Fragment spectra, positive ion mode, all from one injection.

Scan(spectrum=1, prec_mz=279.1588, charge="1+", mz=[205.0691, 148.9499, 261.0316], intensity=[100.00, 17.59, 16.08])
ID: The ion is C16H23O4+. This scan alone may not settle the call. Much of the strong signal is not assigned to this ion. Observed at 0.3 min.

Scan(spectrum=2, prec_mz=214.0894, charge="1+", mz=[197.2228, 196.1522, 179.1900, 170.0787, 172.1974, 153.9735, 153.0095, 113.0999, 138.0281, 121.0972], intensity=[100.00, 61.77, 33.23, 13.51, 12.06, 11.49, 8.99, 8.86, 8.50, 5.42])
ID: Best ion formula, uncertain: C10H16NO2S+. This scan alone may not settle the call. Much of the strong signal is not assigned to this ion. Observed at 0.4 min.

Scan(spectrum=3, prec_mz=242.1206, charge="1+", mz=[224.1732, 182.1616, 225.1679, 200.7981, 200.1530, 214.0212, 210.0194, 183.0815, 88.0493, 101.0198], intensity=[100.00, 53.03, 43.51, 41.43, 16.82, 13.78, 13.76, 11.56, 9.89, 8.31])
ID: Best ion formula, uncertain: C12H20NO2S+. This scan alone may not settle the call. Much of the strong signal is not assigned to this ion. Observed at 0.4 min.

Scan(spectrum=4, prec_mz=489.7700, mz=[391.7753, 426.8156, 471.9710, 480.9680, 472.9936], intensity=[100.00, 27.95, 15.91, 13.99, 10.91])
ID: Likely inorganic or metal-containing ion. This scan alone may not settle the call. Estimated probability 0.78. Observed at 0.5 min.

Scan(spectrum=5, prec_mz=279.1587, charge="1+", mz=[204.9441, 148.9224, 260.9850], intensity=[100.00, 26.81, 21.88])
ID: Best ion formula, uncertain: C16H23O4+. This scan alone may not settle the call. Much of the strong signal is not assigned to this ion. Observed at 0.7 min.

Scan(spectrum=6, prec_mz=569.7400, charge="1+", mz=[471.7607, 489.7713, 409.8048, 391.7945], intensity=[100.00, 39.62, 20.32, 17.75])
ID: Likely inorganic or metal-containing ion. Estimated probability 0.80. Observed at 0.7 min.

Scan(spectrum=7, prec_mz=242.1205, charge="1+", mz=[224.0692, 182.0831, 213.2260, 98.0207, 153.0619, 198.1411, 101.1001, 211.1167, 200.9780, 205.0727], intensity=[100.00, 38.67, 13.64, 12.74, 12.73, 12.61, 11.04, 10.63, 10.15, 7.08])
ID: Best ion formula, uncertain: C12H20NO2S+. This scan alone may not settle the call. Much of the strong signal is not assigned to this ion. Observed at 1.0 min.

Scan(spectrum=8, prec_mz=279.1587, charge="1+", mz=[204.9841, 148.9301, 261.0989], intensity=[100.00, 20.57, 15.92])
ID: Best ion formula, uncertain: C16H23O4+. This scan alone may not settle the call. Much of the strong signal is not assigned to this ion. Observed at 1.3 min.

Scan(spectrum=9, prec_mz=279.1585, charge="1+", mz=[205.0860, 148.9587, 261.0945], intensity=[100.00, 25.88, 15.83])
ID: Best ion formula, uncertain: C16H23O4+. Estimated probability 0.83. Observed at 1.7 min.
Peak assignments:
205.0860 C12H13O3+ (loss of C4H10O)

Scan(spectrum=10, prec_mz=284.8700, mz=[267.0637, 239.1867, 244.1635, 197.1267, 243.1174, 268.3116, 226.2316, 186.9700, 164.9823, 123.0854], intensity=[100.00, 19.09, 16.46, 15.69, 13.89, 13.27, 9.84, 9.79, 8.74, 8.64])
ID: Likely inorganic or metal-containing ion. This scan alone may not settle the call. Estimated probability 0.78. Observed at 1.7 min.

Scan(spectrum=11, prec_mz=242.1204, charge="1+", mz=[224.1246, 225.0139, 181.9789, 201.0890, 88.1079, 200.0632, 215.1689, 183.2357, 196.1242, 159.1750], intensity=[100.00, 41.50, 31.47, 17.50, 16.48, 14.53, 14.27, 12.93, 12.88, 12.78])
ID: Best ion formula, uncertain: C12H20NO2S+. This scan alone may not settle the call. Much of the strong signal is not assigned to this ion. Observed at 1.8 min.

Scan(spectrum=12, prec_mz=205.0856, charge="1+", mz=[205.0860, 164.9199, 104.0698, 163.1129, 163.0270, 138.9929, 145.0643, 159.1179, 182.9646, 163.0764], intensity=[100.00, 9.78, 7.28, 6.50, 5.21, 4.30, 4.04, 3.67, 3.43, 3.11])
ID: Best ion formula, uncertain: C12H13O3+. This scan alone may not settle the call. Observed at 2.1 min.

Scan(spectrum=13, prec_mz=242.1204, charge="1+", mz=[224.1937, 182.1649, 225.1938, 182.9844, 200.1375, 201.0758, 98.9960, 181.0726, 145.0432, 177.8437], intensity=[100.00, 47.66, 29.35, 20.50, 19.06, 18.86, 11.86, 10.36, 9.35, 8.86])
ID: Best ion formula, uncertain: C12H20NO2S+. This scan alone may not settle the call. Much of the strong signal is not assigned to this ion. Observed at 2.2 min.

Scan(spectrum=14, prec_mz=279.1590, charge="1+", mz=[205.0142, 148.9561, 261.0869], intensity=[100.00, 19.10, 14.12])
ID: Best ion formula, uncertain: C16H23O4+. This scan alone may not settle the call. Much of the strong signal is not assigned to this ion. Observed at 2.3 min.

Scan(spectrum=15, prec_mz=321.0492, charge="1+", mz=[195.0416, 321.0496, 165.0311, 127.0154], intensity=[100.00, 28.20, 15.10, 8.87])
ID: Candidate ion formulas, none certain: C8H19O9P2+ (score 0.77, explains 100%); C14H15ClNaO5+ (score 0.14, explains 100%). The first would be C8H18O9P2 as [M+H]+. Under C8H19O9P2+: assigned ions: 195.0416 C6H12O5P+, 165.0311 C5H10O4P+, 127.0154 C2H8O4P+. Observed at 2.3 min.

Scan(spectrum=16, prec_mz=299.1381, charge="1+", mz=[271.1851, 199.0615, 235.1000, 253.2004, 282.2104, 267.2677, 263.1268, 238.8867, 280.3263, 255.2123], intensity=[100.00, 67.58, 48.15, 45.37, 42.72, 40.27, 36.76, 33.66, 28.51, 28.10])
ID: Best ion formula, uncertain: C17H19N2O3+. This scan alone may not settle the call. Observed at 2.4 min.

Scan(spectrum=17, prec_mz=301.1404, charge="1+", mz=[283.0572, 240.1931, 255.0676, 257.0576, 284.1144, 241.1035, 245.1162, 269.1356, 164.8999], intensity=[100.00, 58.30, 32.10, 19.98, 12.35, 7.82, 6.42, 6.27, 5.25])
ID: The ion is C16H22NaO4+. Another ion of the same compound would help confirm this. Much of the strong signal is not assigned to this ion. Observed at 2.6 min.

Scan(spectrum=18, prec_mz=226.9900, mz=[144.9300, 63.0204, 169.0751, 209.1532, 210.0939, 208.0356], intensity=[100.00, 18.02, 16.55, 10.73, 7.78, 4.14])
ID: Likely inorganic or metal-containing ion. This scan alone may not settle the call. Estimated probability 0.78. Observed at 2.7 min.

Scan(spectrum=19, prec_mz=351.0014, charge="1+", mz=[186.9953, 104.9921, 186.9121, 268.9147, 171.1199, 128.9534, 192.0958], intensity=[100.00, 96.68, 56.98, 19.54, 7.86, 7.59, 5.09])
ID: Reads as salt cluster ion (C8H12O8Na5+). Estimated probability 0.97. Observed at 2.7 min.

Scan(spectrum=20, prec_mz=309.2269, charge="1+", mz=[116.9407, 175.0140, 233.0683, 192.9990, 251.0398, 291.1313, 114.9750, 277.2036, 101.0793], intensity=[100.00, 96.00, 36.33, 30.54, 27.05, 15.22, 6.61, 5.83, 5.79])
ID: The ion is C15H33O6+. This scan alone may not settle the call. Much of the strong signal is not assigned to this ion. Observed at 3.0 min.

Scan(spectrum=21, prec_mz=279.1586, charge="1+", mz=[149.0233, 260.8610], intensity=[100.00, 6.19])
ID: Ion C16H23O4+, likely [M+H]+ of C16H22O4; structure open. Estimated probability 0.87. Observed at 3.0 min.
Peak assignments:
149.0233 C8H5O3+
Candidates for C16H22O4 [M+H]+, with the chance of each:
Dibutyl phthalate, CCCCOC(=O)c1ccccc1C(=O)OCCCC 30%
MEHP, CCCCC(CC)COC(=O)c1ccccc1C(=O)O 11%
Diisobutyl phthalate, CC(C)COC(=O)c1ccccc1C(=O)OCC(C)C 10%
Octyl hydrogen phthalate, CCCCCCCCOC(=O)c1ccccc1C(=O)O 6%
something else 43%

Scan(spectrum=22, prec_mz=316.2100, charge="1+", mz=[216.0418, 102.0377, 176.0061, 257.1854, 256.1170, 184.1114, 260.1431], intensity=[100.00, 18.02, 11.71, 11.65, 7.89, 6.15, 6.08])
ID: The ion is C16H30NO5+. This scan alone may not settle the call. Much of the strong signal is not assigned to this ion. Observed at 3.1 min.

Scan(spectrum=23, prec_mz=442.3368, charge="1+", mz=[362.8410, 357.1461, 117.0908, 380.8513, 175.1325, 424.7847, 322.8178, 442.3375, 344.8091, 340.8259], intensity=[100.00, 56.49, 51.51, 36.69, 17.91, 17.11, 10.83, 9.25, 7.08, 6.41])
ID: Best ion formula, uncertain: C21H48NO8+. Much of the strong signal is not assigned to this ion. Observed at 3.2 min.

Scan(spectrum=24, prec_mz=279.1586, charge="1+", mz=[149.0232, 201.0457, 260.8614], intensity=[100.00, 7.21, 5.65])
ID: Ion C16H23O4+, likely [M+H]+ of C16H22O4; structure open. Likely class: Benzene and substituted derivatives. Estimated probability 0.96. Observed at 3.4 min.
Peak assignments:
149.0232 C8H5O3+
Candidates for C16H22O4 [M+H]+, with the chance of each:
Dibutyl phthalate, CCCCOC(=O)c1ccccc1C(=O)OCCCC 30%
Diisobutyl phthalate, CC(C)COC(=O)c1ccccc1C(=O)OCC(C)C 11%
MEHP, CCCCC(CC)COC(=O)c1ccccc1C(=O)O 7%
Octyl hydrogen phthalate, CCCCCCCCOC(=O)c1ccccc1C(=O)O 5%
something else 47%

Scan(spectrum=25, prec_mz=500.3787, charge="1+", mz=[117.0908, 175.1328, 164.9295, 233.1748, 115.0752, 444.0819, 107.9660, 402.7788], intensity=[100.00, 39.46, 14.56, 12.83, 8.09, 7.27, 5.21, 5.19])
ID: Tentatively PPG (8), CC(O)COC(C)COC(C)COC(C)COC(C)COC(C)COC(C)COC(C)CO (C24H50O9, [M+NH4]+). This scan alone may not settle the call. Estimated probability 0.55. Observed at 3.4 min.
Peak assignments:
115.0752 C6H11O2+
117.0908 C6H13O2+
175.1328 C9H19O3+
233.1748 C12H25O4+
Candidates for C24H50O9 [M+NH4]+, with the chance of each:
PPG (8), CC(O)COC(C)COC(C)COC(C)COC(C)COC(C)COC(C)COC(C)CO 55%
OCCCOCCCOCCCOCCCOCCCOCCCOCCCOCCCO 3%
CC(O)COC(C)COC(C)COC(C)COCC(C)OCC(C)OCC(C)OCC(C)O 3%
something else 39%

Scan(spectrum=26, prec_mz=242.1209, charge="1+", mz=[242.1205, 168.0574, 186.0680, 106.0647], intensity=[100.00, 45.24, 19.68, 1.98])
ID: Best ion formula, uncertain: C12H20NO2S+. This scan alone may not settle the call. Observed at 3.5 min.

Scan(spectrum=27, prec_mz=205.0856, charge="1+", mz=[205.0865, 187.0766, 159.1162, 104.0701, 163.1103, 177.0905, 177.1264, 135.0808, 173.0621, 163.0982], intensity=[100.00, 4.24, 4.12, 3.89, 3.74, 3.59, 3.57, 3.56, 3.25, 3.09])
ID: Best ion formula, uncertain: C12H13O3+. This scan alone may not settle the call. Observed at 3.5 min.

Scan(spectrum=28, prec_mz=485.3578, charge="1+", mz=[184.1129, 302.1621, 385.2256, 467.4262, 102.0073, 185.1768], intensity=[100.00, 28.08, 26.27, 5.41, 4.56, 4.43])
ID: Best ion formula, uncertain: C26H49N2O6+. This scan alone may not settle the call. Observed at 3.5 min.

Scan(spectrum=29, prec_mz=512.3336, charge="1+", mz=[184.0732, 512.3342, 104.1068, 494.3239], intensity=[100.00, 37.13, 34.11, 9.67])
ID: Tentatively the lipid LPC 16:0;O (C24H50NO8P, [M+H]+). Estimated probability 0.99. Observed at 3.6 min.
Peak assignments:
104.1068 C5H14NO+
184.0732 C5H15NO4P+
494.3239 C24H49NO7P+ (loss of H2O)
512.3342 precursor

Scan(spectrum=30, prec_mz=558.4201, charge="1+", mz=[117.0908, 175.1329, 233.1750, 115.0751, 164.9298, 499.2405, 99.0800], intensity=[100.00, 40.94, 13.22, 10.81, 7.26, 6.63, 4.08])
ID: Tentatively PPG (9), CC(O)COC(C)COC(C)COC(C)COC(C)COC(C)COC(C)COC(C)COC(C)CO (C27H56O10, [M+NH4]+). Estimated probability 0.66. Observed at 3.6 min.
Peak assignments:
99.0800 C6H11O+
115.0751 C6H11O2+
117.0908 C6H13O2+
175.1329 C9H19O3+
233.1750 C12H25O4+
Candidates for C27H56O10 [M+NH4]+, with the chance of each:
PPG (9), CC(O)COC(C)COC(C)COC(C)COC(C)COC(C)COC(C)COC(C)COC(C)CO 66%
something else 34%

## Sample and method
Instrument: LTQ Velos ETD
Study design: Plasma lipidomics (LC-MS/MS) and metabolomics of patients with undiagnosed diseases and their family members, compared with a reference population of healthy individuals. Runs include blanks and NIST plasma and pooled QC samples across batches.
Run type: pooled QC
Method: LC-MS/MS lipidomics, positive mode
Project: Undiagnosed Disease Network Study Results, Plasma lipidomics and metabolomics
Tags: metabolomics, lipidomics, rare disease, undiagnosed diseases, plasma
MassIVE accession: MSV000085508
